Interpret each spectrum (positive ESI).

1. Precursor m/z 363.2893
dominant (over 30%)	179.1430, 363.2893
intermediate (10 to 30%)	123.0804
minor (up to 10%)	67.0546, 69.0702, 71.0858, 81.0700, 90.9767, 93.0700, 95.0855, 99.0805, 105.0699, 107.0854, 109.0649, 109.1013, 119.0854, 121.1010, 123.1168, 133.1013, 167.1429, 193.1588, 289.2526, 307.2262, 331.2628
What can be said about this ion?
Tentatively methyl 11-(3,4-dimethyl-5-pentylfuran-2-yl)undec-10-enoate, CCCCCc1oc(C=CCCCCCCCCC(=O)OC)c(C)c1C or a related isomer (C23H38O3, [M+H]+). Likely class: Fatty Acyls. tR 8.5 min.
Candidates for C23H38O3 [M+H]+, with the chance of each: methyl 11-(3,4-dimethyl-5-pentylfuran-2-yl)undec-10-enoate, CCCCCc1oc(C=CCCCCCCCCC(=O)OC)c(C)c1C 0.57; something else 0.43

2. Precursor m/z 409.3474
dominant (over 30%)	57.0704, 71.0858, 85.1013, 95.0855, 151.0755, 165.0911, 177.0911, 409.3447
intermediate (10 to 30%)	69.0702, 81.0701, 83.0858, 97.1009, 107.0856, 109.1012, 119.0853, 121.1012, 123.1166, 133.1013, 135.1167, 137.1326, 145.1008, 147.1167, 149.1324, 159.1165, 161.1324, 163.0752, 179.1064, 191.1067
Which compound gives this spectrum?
Ion formula C29H45O+; adduct and structure open. This scan alone may not settle the call. tR 8.6 min.
Candidates, with the chance of each: Messagenin, CC(=O)C1CCC2(CO)CCC3(C)C(CCC4C5(C)CCC(O)C(C)(C)C5CCC43C)C12 as [M+H-2H2O]+ 0.12; CC1CCC2(C=O)CCC3(C)C(=CCC4C5(C)CCC(O)C(C)(C)C5CCC43C)C2C1 as [M+H-H2O]+ 0.05; CC1(C)CCC2(O)C(O)CC3(C)C(=CCC4C5(C)CCC(O)C(C)(C)C5CCC43C)C2C1 as [M+H-2H2O]+ 0.04; something else 0.79

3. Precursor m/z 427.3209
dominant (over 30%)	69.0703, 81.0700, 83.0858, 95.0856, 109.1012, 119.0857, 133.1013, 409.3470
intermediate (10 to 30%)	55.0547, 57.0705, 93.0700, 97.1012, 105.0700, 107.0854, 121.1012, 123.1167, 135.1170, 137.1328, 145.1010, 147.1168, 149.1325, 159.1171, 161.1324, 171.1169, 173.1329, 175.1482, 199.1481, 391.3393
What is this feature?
Ion formula C28H43O3+; adduct and structure open. tR 8.6 min.

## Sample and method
Source given for the study: environmental samples
MS platform: Q Exactive
Study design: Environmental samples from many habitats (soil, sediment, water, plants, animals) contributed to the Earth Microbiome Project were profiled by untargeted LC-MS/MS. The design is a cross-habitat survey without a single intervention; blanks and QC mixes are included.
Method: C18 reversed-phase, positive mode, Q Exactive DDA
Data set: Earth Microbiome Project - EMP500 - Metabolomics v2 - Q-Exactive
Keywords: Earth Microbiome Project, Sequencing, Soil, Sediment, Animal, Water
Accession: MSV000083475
